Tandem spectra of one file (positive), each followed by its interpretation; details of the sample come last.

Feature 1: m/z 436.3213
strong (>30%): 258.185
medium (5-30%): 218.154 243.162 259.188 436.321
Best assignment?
Best ion formula, uncertain: C29H42NO2+. Confidence 0.51. RT 8.9 min.
Peak assignments: 218.154: C14H20NO+ | 258.185: C17H24NO+ loss of C12H18O | 436.321: C29H42NO2+ (precursor)

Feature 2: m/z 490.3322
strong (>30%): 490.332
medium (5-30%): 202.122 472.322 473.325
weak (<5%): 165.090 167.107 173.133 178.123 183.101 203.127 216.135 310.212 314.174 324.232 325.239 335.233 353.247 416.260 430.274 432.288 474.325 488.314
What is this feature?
Ranked ion formulas (unconfirmed): C32H44NO3+ (89% of fragment height). If C32H44NO3+: main product ions: 472.322 C32H42NO2+, 432.288 C29H38NO2+, 430.274 C29H36NO2+, 416.260 C28H34NO2+, 353.247 C24H33O2+, 335.233 C24H31O+, 324.232 C22H30NO+, 314.174 C19H24NO3+, 310.212 C21H28NO+, 183.101 C10H15O3+, 178.123 C11H16NO+, 173.133 C13H17+, 167.107 C10H15O2+, 165.090 C10H13O2+. Mass differences fit H2O to 472.322. RT 8.9 min.

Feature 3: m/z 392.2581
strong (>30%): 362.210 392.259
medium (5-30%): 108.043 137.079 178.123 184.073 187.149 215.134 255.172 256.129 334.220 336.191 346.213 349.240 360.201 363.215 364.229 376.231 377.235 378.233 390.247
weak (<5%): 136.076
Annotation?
Ranked ion formulas (unconfirmed): C23H38NO2S+ (70% of fragment height). Mass differences fit C2H6O to 346.213. RT 9.0 min.

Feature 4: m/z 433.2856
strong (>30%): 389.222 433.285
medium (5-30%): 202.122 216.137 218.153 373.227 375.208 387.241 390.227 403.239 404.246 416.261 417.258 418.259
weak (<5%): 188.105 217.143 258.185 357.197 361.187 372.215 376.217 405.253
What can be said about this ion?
[M+H]+ of C28H36N2O2; a weak lead is CCOc1ccc2c(c1)C(C)=CC(C)(C)N2c1cc(OCC)cc2c1NC(C)(C)C=C2C or something close to it. Confidence 0.51. RT 9.0 min.
Ranked candidates for C28H36N2O2 [M+H]+: CCOc1ccc2c(c1)C(C)=CC(C)(C)N2c1cc(OCC)cc2c1NC(C)(C)C=C2C: 0.24 | none of these: 0.76
Peak assignments: 188.105: C12H14NO+ | 216.137: C14H18NO+ | 218.153: C14H20NO+ | 258.185: C17H24NO+ loss of C11H13NO | 361.187: C23H25N2O2+ loss of C5H12 | 373.227: C25H29N2O+ loss of C3H8O | 375.208: C24H27N2O2+ loss of C4H10 | 387.241: C26H31N2O+ loss of C2H6O | 389.222: C25H29N2O2+ loss of C3H8 | 403.239: C26H31N2O2+ loss of C2H6 | 405.253: C26H33N2O2+ loss of C2H4 | 433.285: C28H37N2O2+ (precursor)

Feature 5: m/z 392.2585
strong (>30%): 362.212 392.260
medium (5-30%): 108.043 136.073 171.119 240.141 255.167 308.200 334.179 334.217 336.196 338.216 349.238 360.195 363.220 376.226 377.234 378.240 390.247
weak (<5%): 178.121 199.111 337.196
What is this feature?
Mass differences fit C4H8 to 336.196. RT 9.1 min.

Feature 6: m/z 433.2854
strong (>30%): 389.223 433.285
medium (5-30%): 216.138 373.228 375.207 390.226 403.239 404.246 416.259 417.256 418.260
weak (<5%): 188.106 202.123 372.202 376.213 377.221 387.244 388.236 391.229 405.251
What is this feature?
[M+H]+ of C28H36N2O2; a weak lead is CCOc1ccc2c(c1)C(C)=CC(C)(C)N2c1cc(OCC)cc2c1NC(C)(C)C=C2C or something close to it. Confidence 0.51. RT 9.1 min.
Ranked candidates for C28H36N2O2 [M+H]+: CCOc1ccc2c(c1)C(C)=CC(C)(C)N2c1cc(OCC)cc2c1NC(C)(C)C=C2C: 0.24 | none of these: 0.76
Peak assignments: 188.106: C12H14NO+ | 216.138: C14H18NO+ | 373.228: C25H29N2O+ loss of C3H8O | 375.207: C24H27N2O2+ loss of C4H10 | 377.221: C24H29N2O2+ loss of C4H8 | 387.244: C26H31N2O+ loss of C2H6O | 389.223: C25H29N2O2+ loss of C3H8 | 403.239: C26H31N2O2+ loss of C2H6 | 416.259: C28H34NO2+ loss of NH3 | 433.285: C28H37N2O2+ (precursor)

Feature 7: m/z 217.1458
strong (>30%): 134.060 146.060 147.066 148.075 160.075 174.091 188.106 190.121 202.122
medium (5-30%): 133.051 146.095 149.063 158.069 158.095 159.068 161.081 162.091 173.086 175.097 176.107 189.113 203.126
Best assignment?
Mass differences fit C2H4 to 189.113. RT 9.1 min.

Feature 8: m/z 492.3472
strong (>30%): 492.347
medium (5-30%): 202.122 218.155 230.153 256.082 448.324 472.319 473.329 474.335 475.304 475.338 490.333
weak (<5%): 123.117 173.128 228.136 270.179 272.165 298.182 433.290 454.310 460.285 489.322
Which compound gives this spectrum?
Mass differences fit H2O to 474.335. Small ions: 123.117 C9H15+. RT 9.2 min.

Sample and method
Source given for the study: food metagenome
Acquired on: maXis
Preparation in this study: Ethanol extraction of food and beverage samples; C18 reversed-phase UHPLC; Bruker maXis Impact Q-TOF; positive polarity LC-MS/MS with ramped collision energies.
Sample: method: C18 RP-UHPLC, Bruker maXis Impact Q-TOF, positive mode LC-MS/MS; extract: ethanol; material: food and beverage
Title: Global Foodomics dataset 3500
Repository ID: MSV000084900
